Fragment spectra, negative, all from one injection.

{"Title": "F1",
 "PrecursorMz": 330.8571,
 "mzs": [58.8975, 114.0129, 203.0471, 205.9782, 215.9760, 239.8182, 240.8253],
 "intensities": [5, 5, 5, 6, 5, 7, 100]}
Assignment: Likely inorganic or metal-containing ion. Confidence 0.65. Eluted at 13.7 min. Energy setting: 21.5.

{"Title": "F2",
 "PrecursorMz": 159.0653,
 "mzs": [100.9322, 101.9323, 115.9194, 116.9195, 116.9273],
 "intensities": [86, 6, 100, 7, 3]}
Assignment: Likely inorganic or metal-containing ion. Confidence 0.80. The spectrum may be mixed. Eluted at 13.7 min. Energy setting: 21.5.

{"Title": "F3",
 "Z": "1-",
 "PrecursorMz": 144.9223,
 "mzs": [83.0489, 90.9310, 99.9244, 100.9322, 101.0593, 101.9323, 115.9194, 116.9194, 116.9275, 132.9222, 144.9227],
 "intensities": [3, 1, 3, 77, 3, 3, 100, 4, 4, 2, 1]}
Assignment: Likely inorganic or metal-containing ion. Confidence 0.80. Eluted at 13.7 min. Energy setting: 21.5.

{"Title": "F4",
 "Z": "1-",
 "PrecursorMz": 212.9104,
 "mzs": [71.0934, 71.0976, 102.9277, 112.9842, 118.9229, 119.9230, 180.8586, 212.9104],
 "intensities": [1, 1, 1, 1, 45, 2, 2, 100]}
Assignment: Likely inorganic or metal-containing ion. Confidence 0.80. Eluted at 13.7 min. Energy setting: 21.5.

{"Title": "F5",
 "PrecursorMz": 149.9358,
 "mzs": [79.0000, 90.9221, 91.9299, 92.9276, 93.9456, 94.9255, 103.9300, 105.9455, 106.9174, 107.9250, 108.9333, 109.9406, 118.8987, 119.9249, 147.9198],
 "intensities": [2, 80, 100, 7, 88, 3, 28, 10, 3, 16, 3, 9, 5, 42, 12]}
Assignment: Likely inorganic or metal-containing ion. Confidence 0.80. Eluted at 13.7 min. Energy setting: 21.5.

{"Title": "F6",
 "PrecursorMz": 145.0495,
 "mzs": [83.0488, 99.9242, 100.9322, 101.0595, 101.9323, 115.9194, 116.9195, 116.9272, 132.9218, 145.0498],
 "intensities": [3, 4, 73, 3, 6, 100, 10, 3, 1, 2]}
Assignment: Likely inorganic or metal-containing ion. Confidence 0.80. The spectrum may be mixed. Eluted at 13.7 min. Energy setting: 21.5.

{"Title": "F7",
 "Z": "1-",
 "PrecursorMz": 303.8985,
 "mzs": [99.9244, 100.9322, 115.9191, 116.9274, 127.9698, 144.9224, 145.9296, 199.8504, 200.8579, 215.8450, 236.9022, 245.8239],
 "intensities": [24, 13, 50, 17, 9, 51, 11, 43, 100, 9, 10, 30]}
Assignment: Likely inorganic or metal-containing ion. Confidence 0.80. Eluted at 13.7 min. Energy setting: 21.5.

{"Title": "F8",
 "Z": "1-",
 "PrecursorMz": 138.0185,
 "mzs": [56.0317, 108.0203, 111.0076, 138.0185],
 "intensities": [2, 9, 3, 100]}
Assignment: Likely inorganic or metal-containing ion. A better scan would help confirm this. Confidence 0.78. Eluted at 13.7 min. Energy setting: 21.5.

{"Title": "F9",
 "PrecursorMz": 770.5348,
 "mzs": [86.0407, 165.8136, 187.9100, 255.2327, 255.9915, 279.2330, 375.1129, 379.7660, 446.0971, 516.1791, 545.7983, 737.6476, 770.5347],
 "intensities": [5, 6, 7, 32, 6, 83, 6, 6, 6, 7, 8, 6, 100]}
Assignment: A weak lead: PS O-36:3, C42H78NO9P, [M-H]-. Confidence 0.51. Eluted at 13.7 min. Energy setting: 21.5.
Annotated peaks: m/z 255.2327 C16H31O2- | m/z 279.2330 C18H31O2- | m/z 770.5347 precursor

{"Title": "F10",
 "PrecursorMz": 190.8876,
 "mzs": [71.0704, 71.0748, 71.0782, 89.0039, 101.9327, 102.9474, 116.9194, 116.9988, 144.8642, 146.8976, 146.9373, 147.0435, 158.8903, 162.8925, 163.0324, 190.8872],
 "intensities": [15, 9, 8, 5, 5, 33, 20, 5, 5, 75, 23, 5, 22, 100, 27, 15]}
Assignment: Likely inorganic or metal-containing ion. Confidence 0.80. Eluted at 13.7 min. Energy setting: 21.5.

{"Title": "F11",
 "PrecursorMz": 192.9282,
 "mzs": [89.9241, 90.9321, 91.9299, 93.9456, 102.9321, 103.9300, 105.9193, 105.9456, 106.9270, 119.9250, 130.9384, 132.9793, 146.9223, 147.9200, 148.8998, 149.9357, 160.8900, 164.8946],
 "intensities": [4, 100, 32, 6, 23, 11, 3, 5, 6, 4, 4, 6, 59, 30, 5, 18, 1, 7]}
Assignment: Likely inorganic or metal-containing ion. Confidence 0.80. Eluted at 13.7 min. Energy setting: 21.5.

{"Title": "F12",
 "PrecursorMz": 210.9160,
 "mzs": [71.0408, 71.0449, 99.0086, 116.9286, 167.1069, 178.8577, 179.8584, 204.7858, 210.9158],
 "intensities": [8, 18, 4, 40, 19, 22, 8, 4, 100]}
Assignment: Likely inorganic or metal-containing ion. Confidence 0.80. Eluted at 13.7 min. Energy setting: 21.5.

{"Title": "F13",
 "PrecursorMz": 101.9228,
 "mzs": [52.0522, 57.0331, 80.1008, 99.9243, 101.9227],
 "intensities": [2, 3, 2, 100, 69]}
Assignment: Likely inorganic or metal-containing ion. Confidence 0.65. The spectrum may be mixed. Eluted at 13.7 min. Energy setting: 21.5.

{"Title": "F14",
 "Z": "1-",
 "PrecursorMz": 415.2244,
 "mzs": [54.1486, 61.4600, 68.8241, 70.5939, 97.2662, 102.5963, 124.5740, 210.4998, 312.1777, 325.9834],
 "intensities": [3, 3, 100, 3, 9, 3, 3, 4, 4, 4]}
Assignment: Tentative composition C23H31N2O5-. A better scan would help confirm this. Much of the strong signal is not assigned to this ion. Eluted at 13.7 min. Energy setting: 21.5.

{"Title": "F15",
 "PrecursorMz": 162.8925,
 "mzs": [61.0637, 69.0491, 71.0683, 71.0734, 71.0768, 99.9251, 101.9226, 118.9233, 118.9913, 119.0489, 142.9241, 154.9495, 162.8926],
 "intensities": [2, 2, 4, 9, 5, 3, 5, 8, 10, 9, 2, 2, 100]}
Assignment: Likely inorganic or metal-containing ion. A better scan would help confirm this. Confidence 0.78. Eluted at 13.8 min. Energy setting: 21.5.

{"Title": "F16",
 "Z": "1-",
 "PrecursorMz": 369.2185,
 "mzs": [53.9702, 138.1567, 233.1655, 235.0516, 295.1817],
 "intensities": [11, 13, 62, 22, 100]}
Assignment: Tentative composition C22H29N2O3-. Confidence 0.79. Eluted at 13.8 min. Energy setting: 21.5.
Annotated peaks: m/z 233.1655 C14H21N2O- (loss of C8H8O2) | m/z 295.1817 C19H23N2O- (loss of C3H6O2)

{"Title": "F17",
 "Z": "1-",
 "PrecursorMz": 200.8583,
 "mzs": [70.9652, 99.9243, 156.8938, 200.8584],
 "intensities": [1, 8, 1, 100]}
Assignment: Likely inorganic or metal-containing ion. A better scan would help confirm this. Confidence 0.78. Eluted at 13.8 min. Energy setting: 21.5.

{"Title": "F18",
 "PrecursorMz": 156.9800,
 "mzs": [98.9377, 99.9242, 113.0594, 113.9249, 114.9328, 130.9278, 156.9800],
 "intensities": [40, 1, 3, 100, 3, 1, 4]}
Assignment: Likely inorganic or metal-containing ion. Confidence 0.80. Eluted at 13.8 min. Energy setting: 21.5.

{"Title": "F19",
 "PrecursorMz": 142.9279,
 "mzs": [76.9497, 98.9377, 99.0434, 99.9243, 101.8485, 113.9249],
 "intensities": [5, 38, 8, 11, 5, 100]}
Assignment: Likely inorganic or metal-containing ion. Confidence 0.80. Eluted at 13.8 min. Energy setting: 21.5.

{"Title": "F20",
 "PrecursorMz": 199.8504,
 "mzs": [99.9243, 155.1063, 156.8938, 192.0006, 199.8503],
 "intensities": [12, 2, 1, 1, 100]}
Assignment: Likely inorganic or metal-containing ion. Confidence 0.80. Eluted at 13.8 min. Energy setting: 21.5.

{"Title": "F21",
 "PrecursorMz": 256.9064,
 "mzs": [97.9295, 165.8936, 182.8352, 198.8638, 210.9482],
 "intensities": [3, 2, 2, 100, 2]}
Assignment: Likely inorganic or metal-containing ion. A better scan would help confirm this. Confidence 0.78. Eluted at 13.8 min. Energy setting: 21.5.

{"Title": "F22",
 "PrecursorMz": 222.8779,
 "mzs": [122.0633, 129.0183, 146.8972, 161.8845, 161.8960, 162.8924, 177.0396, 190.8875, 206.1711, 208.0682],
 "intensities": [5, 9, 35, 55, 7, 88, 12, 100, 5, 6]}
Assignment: Likely inorganic or metal-containing ion. Confidence 0.80. Eluted at 13.8 min. Energy setting: 21.5.

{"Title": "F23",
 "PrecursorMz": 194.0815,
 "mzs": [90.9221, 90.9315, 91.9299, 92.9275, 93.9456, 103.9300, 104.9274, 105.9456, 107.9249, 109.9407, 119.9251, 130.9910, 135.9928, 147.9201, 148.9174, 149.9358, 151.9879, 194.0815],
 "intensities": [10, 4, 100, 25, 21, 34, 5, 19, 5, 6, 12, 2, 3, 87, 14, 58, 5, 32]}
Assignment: Likely inorganic or metal-containing ion. Confidence 0.80. The spectrum may be mixed. Eluted at 13.8 min. Energy setting: 21.5.

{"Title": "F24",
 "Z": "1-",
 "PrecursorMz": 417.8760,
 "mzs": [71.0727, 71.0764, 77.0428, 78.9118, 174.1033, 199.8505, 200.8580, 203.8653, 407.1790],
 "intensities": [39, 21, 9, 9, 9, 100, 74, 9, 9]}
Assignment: Likely inorganic or metal-containing ion. Confidence 0.80. Eluted at 13.8 min. Energy setting: 21.5.

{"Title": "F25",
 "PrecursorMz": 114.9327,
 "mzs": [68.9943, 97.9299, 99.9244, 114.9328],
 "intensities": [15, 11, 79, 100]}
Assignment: Likely inorganic or metal-containing ion. A better scan would help confirm this. Confidence 0.78. Eluted at 13.8 min. Energy setting: 21.5.

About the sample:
Organism: Solanum lycopersicum
MS platform: Thermo Q Exactive Plus Orbitrap
Treatment: hypoxia (48 h waterlogging)
Method: C30 reversed phase, negative mode
Strain: Moneymaker
Material: roots
Extract: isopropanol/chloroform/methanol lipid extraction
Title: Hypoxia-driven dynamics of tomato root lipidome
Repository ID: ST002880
